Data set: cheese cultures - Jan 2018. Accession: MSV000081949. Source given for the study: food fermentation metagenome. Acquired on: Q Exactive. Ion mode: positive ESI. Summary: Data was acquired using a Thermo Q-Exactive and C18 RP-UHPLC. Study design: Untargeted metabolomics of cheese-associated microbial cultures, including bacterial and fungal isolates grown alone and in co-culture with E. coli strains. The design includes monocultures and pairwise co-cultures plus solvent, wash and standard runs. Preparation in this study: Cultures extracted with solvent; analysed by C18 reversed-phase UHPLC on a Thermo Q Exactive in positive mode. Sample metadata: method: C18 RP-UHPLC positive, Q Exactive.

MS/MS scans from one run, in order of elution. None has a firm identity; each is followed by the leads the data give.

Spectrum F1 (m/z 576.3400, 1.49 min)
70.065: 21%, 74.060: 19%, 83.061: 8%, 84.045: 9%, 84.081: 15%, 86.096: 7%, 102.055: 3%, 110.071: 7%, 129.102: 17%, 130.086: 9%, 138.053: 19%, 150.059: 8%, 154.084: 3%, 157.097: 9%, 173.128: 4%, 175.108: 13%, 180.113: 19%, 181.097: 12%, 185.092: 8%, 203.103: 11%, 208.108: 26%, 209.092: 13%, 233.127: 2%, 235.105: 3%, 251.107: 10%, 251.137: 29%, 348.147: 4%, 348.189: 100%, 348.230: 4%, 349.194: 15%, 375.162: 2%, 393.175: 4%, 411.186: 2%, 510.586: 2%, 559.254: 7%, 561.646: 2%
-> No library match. No confident formula. By mass alone: 157.097 C7H13N2O2+, 130.086 C6H12NO2+, 129.102 C6H13N2O+, 110.071 C5H8N3+, 86.096 C5H12N+, 84.081 C5H10N+, 84.045 C4H6NO+, 83.061 C4H7N2+, 74.060 C3H8NO+, 70.065 C4H8N+. Possible markers: 84.081 (lysine or pipecolate immonium), 70.065 (proline immonium).

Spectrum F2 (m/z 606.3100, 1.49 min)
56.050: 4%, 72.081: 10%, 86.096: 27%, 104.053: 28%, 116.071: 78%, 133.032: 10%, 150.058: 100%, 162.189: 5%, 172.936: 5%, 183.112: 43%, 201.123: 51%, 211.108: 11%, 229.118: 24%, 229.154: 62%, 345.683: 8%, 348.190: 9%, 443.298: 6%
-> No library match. No confident formula. By mass alone: 116.071 C5H10NO2+, 86.096 C5H12N+, 72.081 C4H10N+. Possible markers: 86.096 (leucine or isoleucine immonium).

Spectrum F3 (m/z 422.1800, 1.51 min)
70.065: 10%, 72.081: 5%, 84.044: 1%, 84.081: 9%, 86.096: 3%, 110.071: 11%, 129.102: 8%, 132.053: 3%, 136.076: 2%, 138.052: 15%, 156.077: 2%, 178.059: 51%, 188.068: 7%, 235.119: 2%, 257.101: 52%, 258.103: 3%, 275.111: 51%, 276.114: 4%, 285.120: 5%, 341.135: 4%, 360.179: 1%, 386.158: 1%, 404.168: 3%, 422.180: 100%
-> [M+Na]+ of C20H25N5O4; a weak lead is NC(Cc1cnc[nH]1)C(=O)N1CCCC1C(=O)NC(Cc1ccccc1)C(=O)O or something close to it. This ion alone may not settle the call. Confidence 0.64.
Annotated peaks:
- m/z 422.180 precursor
- m/z 404.168 C20H23N5NaO3+ loss of H2O
- m/z 285.120 C14H18N2NaO3+
- m/z 275.111 C11H16N4NaO3+
- m/z 257.101 C11H14N4NaO2+
- m/z 188.068 C9H11NNaO2+
- m/z 178.059 C6H9N3NaO2+
- m/z 138.052 C5H9NNaO2+
- m/z 132.053 C5H7N3Na+
- m/z 129.102 C6H13N2O+
- m/z 110.071 C5H8N3+
- m/z 86.096 C5H12N+
- m/z 84.081 C5H10N+
- m/z 72.081 C4H10N+
- m/z 70.065 C4H8N+

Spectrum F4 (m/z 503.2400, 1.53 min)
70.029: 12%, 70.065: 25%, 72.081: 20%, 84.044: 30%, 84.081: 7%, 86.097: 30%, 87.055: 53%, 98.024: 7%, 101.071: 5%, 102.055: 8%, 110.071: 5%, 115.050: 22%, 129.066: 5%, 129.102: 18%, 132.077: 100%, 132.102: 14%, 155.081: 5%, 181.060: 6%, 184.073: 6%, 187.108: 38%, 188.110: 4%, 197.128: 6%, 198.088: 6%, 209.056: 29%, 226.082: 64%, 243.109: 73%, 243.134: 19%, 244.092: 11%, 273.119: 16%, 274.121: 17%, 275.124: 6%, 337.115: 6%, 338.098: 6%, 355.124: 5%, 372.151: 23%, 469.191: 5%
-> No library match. Candidate ion formulas, none certain: C27H31N6O4+, score 0.08. By mass alone: 132.102 C6H14NO2+, 129.102 C6H13N2O+, 129.066 C5H9N2O2+, 115.050 C4H7N2O2+, 110.071 C5H8N3+, 102.055 C4H8NO2+, 101.071 C4H9N2O+, 98.024 C4H4NO2+, 87.055 C3H7N2O+, 86.097 C5H12N+, 84.081 C5H10N+, 84.044 C4H6NO+, 72.081 C4H10N+, 70.065 C4H8N+, 70.029 C3H4NO+. Possible markers: 84.044 (glutamate or glutamine fragment), 70.065 (proline immonium).

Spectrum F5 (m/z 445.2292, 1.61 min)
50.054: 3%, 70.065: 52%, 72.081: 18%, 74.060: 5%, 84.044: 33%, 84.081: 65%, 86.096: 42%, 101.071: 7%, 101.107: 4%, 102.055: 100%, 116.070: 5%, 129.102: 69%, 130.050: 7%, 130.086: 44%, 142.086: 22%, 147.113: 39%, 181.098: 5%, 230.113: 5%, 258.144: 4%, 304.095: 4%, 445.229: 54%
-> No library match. Candidate ion formulas, none certain: C19H33N4O8+, score 0.42. By mass alone: 147.113 C6H15N2O2+, 142.086 C7H12NO2+, 130.086 C6H12NO2+, 130.050 C5H8NO3+, 129.102 C6H13N2O+, 102.055 C4H8NO2+, 101.071 C4H9N2O+, 86.096 C5H12N+, 84.081 C5H10N+, 84.044 C4H6NO+, 74.060 C3H8NO+, 72.081 C4H10N+, 70.065 C4H8N+. Possible markers: 86.096 (leucine or isoleucine immonium), 84.081 (lysine or pipecolate immonium), 84.044 (glutamate or glutamine fragment).

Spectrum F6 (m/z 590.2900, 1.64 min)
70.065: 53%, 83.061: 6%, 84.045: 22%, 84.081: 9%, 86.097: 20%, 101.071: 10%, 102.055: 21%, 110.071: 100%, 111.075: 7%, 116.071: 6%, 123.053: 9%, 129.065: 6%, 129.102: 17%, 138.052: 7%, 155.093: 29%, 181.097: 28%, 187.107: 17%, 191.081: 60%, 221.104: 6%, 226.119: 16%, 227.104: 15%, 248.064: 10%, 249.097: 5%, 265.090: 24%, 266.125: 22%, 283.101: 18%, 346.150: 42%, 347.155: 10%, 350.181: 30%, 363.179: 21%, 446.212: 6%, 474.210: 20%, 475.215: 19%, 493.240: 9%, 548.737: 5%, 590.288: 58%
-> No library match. No confident formula. By mass alone: 155.093 C6H11N4O+, 129.102 C6H13N2O+, 129.065 C5H9N2O2+, 116.071 C5H10NO2+, 110.071 C5H8N3+, 102.055 C4H8NO2+, 101.071 C4H9N2O+, 86.097 C5H12N+, 84.081 C5H10N+, 84.045 C4H6NO+, 83.061 C4H7N2+, 70.065 C4H8N+. Possible markers: 110.071 (histidine immonium), 86.097 (leucine or isoleucine immonium), 84.045 (glutamate or glutamine fragment).

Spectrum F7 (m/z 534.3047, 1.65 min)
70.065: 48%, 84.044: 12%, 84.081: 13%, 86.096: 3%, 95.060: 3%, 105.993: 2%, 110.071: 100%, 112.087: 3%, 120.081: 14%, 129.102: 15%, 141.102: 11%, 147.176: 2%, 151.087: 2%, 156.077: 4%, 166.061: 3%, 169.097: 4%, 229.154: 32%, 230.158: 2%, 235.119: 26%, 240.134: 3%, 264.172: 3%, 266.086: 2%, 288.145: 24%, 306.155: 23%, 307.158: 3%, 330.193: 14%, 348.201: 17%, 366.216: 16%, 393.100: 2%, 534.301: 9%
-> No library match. No confident formula. By mass alone: 141.102 C7H13N2O+, 120.081 C8H10N+, 110.071 C5H8N3+, 84.081 C5H10N+, 84.044 C4H6NO+, 70.065 C4H8N+. Possible markers: 110.071 (histidine immonium), 70.065 (proline immonium).

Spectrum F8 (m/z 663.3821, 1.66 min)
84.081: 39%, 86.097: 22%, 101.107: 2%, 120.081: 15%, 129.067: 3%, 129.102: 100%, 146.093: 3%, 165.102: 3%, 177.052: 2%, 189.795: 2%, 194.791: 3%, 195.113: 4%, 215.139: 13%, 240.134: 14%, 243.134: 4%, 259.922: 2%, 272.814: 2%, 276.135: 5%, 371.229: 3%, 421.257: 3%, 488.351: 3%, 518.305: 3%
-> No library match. No confident formula. By mass alone: 129.102 C6H13N2O+, 120.081 C8H10N+, 86.097 C5H12N+, 84.081 C5H10N+. Possible markers: 86.097 (leucine or isoleucine immonium), 84.081 (lysine or pipecolate immonium).

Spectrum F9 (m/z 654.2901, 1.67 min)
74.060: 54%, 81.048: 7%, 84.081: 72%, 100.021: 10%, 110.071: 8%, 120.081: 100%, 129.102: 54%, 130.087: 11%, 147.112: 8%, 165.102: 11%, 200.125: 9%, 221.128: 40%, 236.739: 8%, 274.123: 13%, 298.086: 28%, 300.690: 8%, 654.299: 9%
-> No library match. No confident formula. By mass alone: 147.112 C6H15N2O2+, 130.087 C6H12NO2+, 129.102 C6H13N2O+, 120.081 C8H10N+, 110.071 C5H8N3+, 84.081 C5H10N+, 74.060 C3H8NO+. Possible markers: 120.081 (phenylalanine immonium), 84.081 (lysine or pipecolate immonium).

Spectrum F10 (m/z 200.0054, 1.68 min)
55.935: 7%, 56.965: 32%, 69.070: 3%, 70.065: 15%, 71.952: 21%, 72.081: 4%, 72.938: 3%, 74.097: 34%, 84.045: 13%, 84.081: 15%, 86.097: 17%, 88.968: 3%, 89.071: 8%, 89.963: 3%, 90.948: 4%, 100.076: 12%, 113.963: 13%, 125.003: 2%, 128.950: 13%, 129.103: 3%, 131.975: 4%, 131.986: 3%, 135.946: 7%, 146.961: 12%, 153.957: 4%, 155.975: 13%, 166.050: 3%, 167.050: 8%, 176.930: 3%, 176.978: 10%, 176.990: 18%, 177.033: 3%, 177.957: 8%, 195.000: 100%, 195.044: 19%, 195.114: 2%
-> Reads as calcium adduct ion (CaC6H10NO2S+). Confidence 0.52.

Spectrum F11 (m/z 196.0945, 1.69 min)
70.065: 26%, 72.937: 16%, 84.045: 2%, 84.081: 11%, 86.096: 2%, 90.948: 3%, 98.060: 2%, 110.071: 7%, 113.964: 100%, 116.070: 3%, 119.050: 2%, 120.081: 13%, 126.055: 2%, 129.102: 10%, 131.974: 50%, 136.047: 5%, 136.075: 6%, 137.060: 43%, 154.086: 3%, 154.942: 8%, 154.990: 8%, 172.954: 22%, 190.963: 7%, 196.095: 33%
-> The ion is C8H15NNaO3+. This ion alone may not settle the call. Some main peaks are unassigned, so the spectrum may be mixed.

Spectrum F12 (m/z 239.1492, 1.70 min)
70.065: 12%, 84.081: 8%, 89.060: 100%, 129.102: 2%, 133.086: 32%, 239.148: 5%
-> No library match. No confident formula. By mass alone: 133.086 C6H13O3+, 89.060 C4H9O2+, 84.081 C5H10N+, 70.065 C4H8N+. Possible markers: 133.086 (polyethylene glycol unit), 89.060 (polyethylene glycol unit).

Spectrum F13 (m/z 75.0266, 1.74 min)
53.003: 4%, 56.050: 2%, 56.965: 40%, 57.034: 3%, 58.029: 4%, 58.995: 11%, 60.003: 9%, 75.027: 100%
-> Ion formula probably C3H7S+. This spectrum alone may not be enough to confirm it.

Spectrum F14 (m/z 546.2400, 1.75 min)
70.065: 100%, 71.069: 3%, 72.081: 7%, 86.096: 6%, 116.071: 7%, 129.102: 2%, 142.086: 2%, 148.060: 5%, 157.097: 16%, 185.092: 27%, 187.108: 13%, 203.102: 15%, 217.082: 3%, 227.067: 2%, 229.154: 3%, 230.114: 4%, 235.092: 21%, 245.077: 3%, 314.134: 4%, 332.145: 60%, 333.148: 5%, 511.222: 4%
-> Ion formula probably C22H36N5O11+. This spectrum alone may not be enough to confirm it. Confidence 0.57.
Chance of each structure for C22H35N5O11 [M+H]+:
- CC(C)C(NC(=O)C(N)CC(=O)O)C(=O)N1CCCC1C(=O)NC(CO)C(=O)NC(CCC(=O)O)C(=O)O (in silico): 12%
- not listed: 88%
Annotated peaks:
- m/z 332.145 C13H22N3O7+
- m/z 314.134 C13H20N3O6+
- m/z 235.092 C8H15N2O6+
- m/z 230.114 C9H16N3O4+
- m/z 203.102 C8H15N2O4+
- m/z 187.108 C8H15N2O3+
- m/z 185.092 C8H13N2O3+
- m/z 157.097 C7H13N2O2+
- m/z 148.060 C5H10NO4+
- m/z 116.071 C5H10NO2+
- m/z 86.096 C5H12N+
- m/z 72.081 C4H10N+
- m/z 70.065 C4H8N+

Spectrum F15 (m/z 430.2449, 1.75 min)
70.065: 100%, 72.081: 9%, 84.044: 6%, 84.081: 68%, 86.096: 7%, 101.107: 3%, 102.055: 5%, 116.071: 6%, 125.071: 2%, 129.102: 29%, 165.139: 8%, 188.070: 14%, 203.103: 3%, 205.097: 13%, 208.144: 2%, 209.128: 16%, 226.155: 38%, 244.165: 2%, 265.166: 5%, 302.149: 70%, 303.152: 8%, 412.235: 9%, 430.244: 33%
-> [M+H]+ of C22H31N5O4; probably NCCCCC(N)C(=O)N1CCCC1C(=O)NC(Cc1c[nH]c2ccccc12)C(=O)O or a near isomer. Likely class: Carboxylic acids and derivatives. Confidence 0.75.
Chance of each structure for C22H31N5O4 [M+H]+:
- NCCCCC(N)C(=O)N1CCCC1C(=O)NC(Cc1c[nH]c2ccccc12)C(=O)O: 75%
- not listed: 25%
Annotated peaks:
- m/z 430.244 precursor
- m/z 412.235 C22H30N5O3+ loss of H2O
- m/z 302.149 C16H20N3O3+
- m/z 265.166 C13H21N4O2+
- m/z 226.155 C11H20N3O2+
- m/z 209.128 C11H17N2O2+
- m/z 205.097 C11H13N2O2+
- m/z 188.070 C11H10NO2+
- m/z 165.139 C10H17N2+
- m/z 129.102 C6H13N2O+
- m/z 116.071 C5H10NO2+
- m/z 102.055 C4H8NO2+
- m/z 86.096 C5H12N+
- m/z 84.081 C5H10N+
- m/z 84.044 C4H6NO+
- m/z 72.081 C4H10N+
- m/z 70.065 C4H8N+

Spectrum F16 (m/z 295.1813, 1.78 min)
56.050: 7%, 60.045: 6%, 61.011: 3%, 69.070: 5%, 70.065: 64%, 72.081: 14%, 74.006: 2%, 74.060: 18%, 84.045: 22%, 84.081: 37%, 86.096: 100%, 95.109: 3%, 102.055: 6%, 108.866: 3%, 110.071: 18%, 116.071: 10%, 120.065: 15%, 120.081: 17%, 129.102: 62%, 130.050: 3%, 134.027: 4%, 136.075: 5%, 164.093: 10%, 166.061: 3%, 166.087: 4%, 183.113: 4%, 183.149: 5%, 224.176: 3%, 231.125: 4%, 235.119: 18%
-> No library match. Candidate ion formulas, none certain: C19H23N2O+, score 0.15. By mass alone: 129.102 C6H13N2O+, 120.081 C8H10N+, 120.065 C4H10NO3+, 116.071 C5H10NO2+, 102.055 C4H8NO2+, 86.096 C5H12N+, 84.081 C5H10N+, 84.045 C4H6NO+, 74.060 C3H8NO+, 72.081 C4H10N+, 70.065 C4H8N+, 69.070 C5H9+, 60.045 C2H6NO+, 56.050 C3H6N+. Possible markers: 120.081 (phenylalanine immonium), 86.096 (leucine or isoleucine immonium), 84.081 (lysine or pipecolate immonium).
